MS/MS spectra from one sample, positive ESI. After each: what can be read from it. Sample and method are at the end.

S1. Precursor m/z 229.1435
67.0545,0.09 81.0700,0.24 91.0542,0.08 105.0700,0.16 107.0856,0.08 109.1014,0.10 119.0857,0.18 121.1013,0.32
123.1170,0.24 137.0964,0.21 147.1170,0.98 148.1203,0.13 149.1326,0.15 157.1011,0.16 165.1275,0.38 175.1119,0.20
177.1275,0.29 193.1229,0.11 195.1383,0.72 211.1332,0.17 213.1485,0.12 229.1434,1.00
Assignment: Tentatively the lipid FA 12:2;O2 (C12H20O4, [M+H]+). It comes off at 3.7 min.
Fragment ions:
- 67.0545 C5H7+ loss of C7H14O4
- 81.0700 C6H9+ loss of C6H12O4
- 91.0542 C7H7+ loss of C5H14O4
- 105.0700 C8H9+ loss of C4H12O4
- 107.0856 C8H11+ loss of C4H10O4
- 109.1014 C8H13+ loss of C4H8O4
- 119.0857 C9H11+ loss of C3H10O4
- 121.1013 C9H13+ loss of C3H8O4
- 123.1170 C9H15+ loss of C3H6O4
- 137.0964 C9H13O+ loss of C3H8O3
- 147.1170 C11H15+ loss of CH6O4
- 149.1326 C11H17+ loss of CH4O4
- 157.1011 C12H13+ loss of H8O4
- 165.1275 C11H17O+ loss of CH2O2 + H2O
- 175.1119 C12H15O+ loss of 3 H2O
- 193.1229 C12H17O2+ loss of 2 H2O
- 211.1332 C12H19O3+ loss of H2O
- 229.1434 precursor

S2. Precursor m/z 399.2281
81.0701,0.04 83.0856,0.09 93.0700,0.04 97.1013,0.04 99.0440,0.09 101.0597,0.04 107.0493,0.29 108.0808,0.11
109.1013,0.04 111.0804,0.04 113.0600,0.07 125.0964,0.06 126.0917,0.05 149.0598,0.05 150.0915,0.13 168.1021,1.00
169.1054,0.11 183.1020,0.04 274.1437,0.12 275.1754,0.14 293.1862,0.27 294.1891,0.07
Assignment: Likely formula C23H30N2O4 ([M+H]+, ion C23H31N2O4+). It comes off at 3.8 min.
Fragment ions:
- 83.0856 C6H11+
- 93.0700 C7H9+
- 97.1013 C7H13+
- 99.0440 C5H7O2+
- 101.0597 C5H9O2+
- 107.0493 C7H7O+
- 108.0808 C7H10N+
- 113.0600 C6H9O2+
- 125.0964 C8H13O+
- 126.0917 C7H12NO+
- 149.0598 C9H9O2+
- 150.0915 C9H12NO+
- 168.1021 C9H14NO2+
- 183.1020 C10H15O3+
- 274.1437 C16H20NO3+ loss of C7H11NO
- 275.1754 C16H23N2O2+ loss of C7H8O2
- 293.1862 C16H25N2O3+ loss of C7H6O

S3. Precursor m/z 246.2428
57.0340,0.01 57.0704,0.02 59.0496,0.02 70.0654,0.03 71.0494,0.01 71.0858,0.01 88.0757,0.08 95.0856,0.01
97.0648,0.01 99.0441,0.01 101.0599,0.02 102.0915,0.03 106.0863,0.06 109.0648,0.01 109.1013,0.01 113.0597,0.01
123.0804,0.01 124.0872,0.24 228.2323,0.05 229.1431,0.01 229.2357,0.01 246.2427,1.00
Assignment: The ion is C14H32NO2+. Class: Fatty Acyls. It comes off at 3.7 min.
Fragment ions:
- 57.0340 C3H5O+ loss of C11H27NO
- 57.0704 C4H9+ loss of C10H23NO2
- 59.0496 C3H7O+ loss of C11H25NO
- 71.0494 C4H7O+ loss of C10H25NO
- 71.0858 C5H11+ loss of C9H21NO2
- 95.0856 C7H11+ loss of C7H21NO2
- 97.0648 C6H9O+ loss of C8H23NO
- 101.0599 C5H9O2+ loss of C9H23N
- 109.1013 C8H13+ loss of C6H19NO2
- 228.2323 C14H30NO+ loss of H2O
- 246.2427 precursor

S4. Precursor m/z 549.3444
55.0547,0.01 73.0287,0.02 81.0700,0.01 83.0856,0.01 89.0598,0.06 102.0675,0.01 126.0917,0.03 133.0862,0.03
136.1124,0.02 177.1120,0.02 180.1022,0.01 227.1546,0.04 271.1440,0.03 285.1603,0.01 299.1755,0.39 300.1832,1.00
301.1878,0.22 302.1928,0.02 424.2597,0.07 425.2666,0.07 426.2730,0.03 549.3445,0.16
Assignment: Likely formula C32H44N4O4 ([M+H]+, ion C32H45N4O4+). This scan alone may not settle the call. It comes off at 3.7 min.
Fragment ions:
- 299.1755 C18H23N2O2+
- 300.1832 C18H24N2O2+•
- 424.2597 C25H34N3O3+ loss of C7H11NO
- 549.3445 precursor

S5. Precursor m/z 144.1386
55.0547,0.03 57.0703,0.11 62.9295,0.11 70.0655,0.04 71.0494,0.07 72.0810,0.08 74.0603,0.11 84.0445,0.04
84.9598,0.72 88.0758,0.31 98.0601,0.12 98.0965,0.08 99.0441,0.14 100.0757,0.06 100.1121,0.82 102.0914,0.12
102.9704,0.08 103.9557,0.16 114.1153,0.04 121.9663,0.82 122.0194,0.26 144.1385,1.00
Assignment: Likely formula C8H17NO ([M+H]+, ion C8H18NO+). It comes off at 3.7 min.

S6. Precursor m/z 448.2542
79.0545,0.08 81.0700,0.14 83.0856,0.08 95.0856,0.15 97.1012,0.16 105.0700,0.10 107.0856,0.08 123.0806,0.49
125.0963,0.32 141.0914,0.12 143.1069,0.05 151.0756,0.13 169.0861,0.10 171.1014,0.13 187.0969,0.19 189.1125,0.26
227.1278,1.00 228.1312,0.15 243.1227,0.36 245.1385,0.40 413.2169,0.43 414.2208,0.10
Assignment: Tentative composition C21H38NO9+. It comes off at 3.8 min.
Fragment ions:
- 79.0545 C6H7+
- 81.0700 C6H9+
- 83.0856 C6H11+
- 95.0856 C7H11+
- 97.1012 C7H13+
- 105.0700 C8H9+
- 107.0856 C8H11+
- 123.0806 C8H11O+
- 125.0963 C8H13O+
- 141.0914 C8H13O2+
- 143.1069 C8H15O2+
- 151.0756 C9H11O2+
- 169.0861 C9H13O3+
- 171.1014 C9H15O3+
- 187.0969 C9H15O4+
- 189.1125 C9H17O4+
- 227.1278 C12H19O4+
- 243.1227 C12H19O5+
- 245.1385 C12H21O5+
- 413.2169 C21H33O8+ loss of H2O + NH3

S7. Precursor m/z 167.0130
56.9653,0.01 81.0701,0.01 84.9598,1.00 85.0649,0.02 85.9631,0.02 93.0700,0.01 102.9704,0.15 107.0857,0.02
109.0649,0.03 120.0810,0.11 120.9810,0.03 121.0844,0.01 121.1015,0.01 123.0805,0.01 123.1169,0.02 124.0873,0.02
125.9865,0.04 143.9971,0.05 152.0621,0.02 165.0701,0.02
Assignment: Reads as calcium adduct ion (CaC5H7N2O2+). It comes off at 3.8 min.

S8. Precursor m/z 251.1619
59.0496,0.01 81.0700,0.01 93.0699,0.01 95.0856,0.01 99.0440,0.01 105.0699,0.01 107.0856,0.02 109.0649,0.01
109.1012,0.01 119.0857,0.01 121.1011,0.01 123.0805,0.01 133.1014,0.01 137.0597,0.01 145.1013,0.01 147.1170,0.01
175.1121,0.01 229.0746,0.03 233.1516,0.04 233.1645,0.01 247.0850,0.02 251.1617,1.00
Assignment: Tentative composition C13H24NaO3+. It comes off at 3.7 min.
Fragment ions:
- 59.0496 C3H7O+ loss of C10H17NaO2
- 81.0700 C6H9+ loss of C7H15NaO3
- 93.0699 C7H9+ loss of C6H15NaO3
- 95.0856 C7H11+ loss of C6H13NaO3
- 99.0440 C5H7O2+ loss of C8H17NaO
- 105.0699 C8H9+ loss of C5H15NaO3
- 107.0856 C8H11+ loss of C5H13NaO3
- 109.0649 C7H9O+ loss of C6H15NaO2
- 109.1012 C8H13+ loss of C5H11NaO3
- 119.0857 C9H11+ loss of C4H13NaO3
- 121.1011 C9H13+ loss of C4H11NaO3
- 123.0805 C8H11O+ loss of C5H13NaO2
- 133.1014 C10H13+ loss of C3H11NaO3
- 145.1013 C11H13+ loss of C2H11NaO3
- 147.1170 C11H15+ loss of C2H9NaO3
- 233.1516 C13H22NaO2+ loss of H2O
- 251.1617 precursor

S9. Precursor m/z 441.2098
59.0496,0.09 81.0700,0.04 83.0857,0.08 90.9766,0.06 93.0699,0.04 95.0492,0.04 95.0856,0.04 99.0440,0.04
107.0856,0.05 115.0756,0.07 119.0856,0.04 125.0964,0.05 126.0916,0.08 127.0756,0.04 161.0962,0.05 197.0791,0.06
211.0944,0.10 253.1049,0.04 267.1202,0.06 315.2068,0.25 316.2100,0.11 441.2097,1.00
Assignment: Likely formula C20H34O9 ([M+Na]+, ion C20H34NaO9+). It comes off at 3.8 min.
Fragment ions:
- 59.0496 C3H7O+
- 81.0700 C6H9+
- 83.0857 C6H11+
- 93.0699 C7H9+
- 95.0492 C6H7O+
- 95.0856 C7H11+
- 99.0440 C5H7O2+
- 107.0856 C8H11+
- 115.0756 C6H11O2+
- 119.0856 C9H11+
- 125.0964 C8H13O+
- 127.0756 C7H11O2+
- 161.0962 C11H13O+
- 197.0791 C8H14NaO4+
- 211.0944 C9H16NaO4+
- 253.1049 C11H18NaO5+ loss of C9H16O4
- 267.1202 C12H20NaO5+ loss of C8H14O4
- 441.2097 precursor

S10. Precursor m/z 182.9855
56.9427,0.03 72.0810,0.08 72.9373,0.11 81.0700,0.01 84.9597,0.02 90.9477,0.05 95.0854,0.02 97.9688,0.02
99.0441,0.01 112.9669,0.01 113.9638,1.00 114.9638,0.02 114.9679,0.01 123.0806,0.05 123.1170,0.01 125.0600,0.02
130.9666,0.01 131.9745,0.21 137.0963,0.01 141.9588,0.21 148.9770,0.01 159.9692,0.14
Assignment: Reads as inorganic or metal-containing ion. It comes off at 3.7 min.

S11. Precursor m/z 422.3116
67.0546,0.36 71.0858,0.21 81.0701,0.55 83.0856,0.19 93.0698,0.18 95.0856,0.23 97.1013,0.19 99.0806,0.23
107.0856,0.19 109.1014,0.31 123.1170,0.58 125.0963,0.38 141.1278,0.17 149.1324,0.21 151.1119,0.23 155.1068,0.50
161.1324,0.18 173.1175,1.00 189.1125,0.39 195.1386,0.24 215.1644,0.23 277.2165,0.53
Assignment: Likely the lipid MG 18:1;O3 (C21H40O7, [M+NH4]+). It comes off at 3.8 min.
Fragment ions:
- 67.0546 C5H7+
- 71.0858 C5H11+
- 81.0701 C6H9+
- 83.0856 C6H11+
- 93.0698 C7H9+
- 95.0856 C7H11+
- 97.1013 C7H13+
- 99.0806 C6H11O+
- 107.0856 C8H11+
- 109.1014 C8H13+
- 123.1170 C9H15+
- 125.0963 C8H13O+
- 141.1278 C9H17O+
- 149.1324 C11H17+
- 151.1119 C10H15O+
- 155.1068 C9H15O2+
- 161.1324 C12H17+
- 173.1175 C9H17O3+
- 189.1125 C9H17O4+
- 195.1386 C12H19O2+
- 215.1644 C12H23O3+
- 277.2165 C18H29O2+ loss of C3H15NO5

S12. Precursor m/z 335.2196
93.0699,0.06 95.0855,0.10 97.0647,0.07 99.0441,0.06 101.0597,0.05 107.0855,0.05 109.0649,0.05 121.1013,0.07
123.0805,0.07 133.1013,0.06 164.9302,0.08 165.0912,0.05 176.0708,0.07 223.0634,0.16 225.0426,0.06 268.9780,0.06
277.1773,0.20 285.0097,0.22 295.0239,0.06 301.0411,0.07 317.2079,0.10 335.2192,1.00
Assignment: Likely formula C18H32O4 ([M+Na]+, ion C18H32NaO4+). This scan alone may not settle the call. It comes off at 3.7 min.
Fragment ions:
- 93.0699 C7H9+
- 95.0855 C7H11+
- 97.0647 C6H9O+
- 99.0441 C5H7O2+
- 101.0597 C5H9O2+
- 107.0855 C8H11+
- 109.0649 C7H9O+
- 121.1013 C9H13+
- 123.0805 C8H11O+
- 133.1013 C10H13+
- 165.0912 C10H13O2+ loss of C8H19NaO2
- 277.1773 C15H26NaO3+ loss of C3H6O
- 335.2192 precursor

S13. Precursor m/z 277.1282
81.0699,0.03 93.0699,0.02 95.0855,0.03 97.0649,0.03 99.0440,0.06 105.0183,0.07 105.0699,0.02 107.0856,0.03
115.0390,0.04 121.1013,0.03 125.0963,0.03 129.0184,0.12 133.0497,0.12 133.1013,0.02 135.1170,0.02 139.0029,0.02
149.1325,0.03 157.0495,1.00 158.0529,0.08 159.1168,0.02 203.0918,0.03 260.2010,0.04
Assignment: Likely Triethyl citrate, CCOC(=O)CC(O)(CC(=O)OCC)C(=O)OCC or a close isomer (C12H20O7, [M+H]+). It comes off at 3.7 min.
Structure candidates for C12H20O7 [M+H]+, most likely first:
- Triethyl citrate, CCOC(=O)CC(O)(CC(=O)OCC)C(=O)OCC 36%
- not listed 64%
Fragment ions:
- 99.0440 C5H7O2+ loss of C7H14O5
- 105.0183 C3H5O4+ loss of C9H16O3
- 115.0390 C5H7O3+ loss of C7H14O4
- 129.0184 C5H5O4+ loss of C7H16O3
- 133.0497 C5H9O4+ loss of C7H12O3
- 157.0495 C7H9O4+ loss of C5H12O3

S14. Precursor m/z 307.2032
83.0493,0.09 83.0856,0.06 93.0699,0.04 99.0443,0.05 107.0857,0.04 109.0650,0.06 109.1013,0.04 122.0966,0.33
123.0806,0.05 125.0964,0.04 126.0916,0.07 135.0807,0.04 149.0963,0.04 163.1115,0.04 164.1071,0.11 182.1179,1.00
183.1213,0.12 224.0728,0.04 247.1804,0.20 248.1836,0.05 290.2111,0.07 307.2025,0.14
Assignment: Small ions: 164.1071 C10H14NO+, 126.0916 C7H12NO+, 123.0806 C8H11O+, 122.0966 C8H12N+, 109.0650 C7H9O+, 83.0856 C6H11+, 83.0493 C5H7O+. It comes off at 3.7 min.

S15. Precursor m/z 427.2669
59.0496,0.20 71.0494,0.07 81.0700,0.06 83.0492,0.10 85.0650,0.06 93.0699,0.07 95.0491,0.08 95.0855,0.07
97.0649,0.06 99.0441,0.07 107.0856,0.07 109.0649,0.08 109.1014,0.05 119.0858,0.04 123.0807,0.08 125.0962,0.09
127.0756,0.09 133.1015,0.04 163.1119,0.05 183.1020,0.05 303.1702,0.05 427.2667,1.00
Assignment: Likely the lipid MG 18:1;O3 (C21H40O7, [M+Na]+). Another ion of the same compound would help confirm this. It comes off at 3.8 min.
Fragment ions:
- 59.0496 C3H7O+
- 71.0494 C4H7O+
- 81.0700 C6H9+
- 83.0492 C5H7O+
- 85.0650 C5H9O+
- 93.0699 C7H9+
- 95.0491 C6H7O+
- 95.0855 C7H11+
- 97.0649 C6H9O+
- 99.0441 C5H7O2+
- 107.0856 C8H11+
- 109.0649 C7H9O+
- 109.1014 C8H13+
- 119.0858 C9H11+
- 123.0807 C8H11O+
- 125.0962 C8H13O+
- 127.0756 C7H11O2+
- 133.1015 C10H13+
- 163.1119 C11H15O+
- 183.1020 C10H15O3+
- 427.2667 precursor
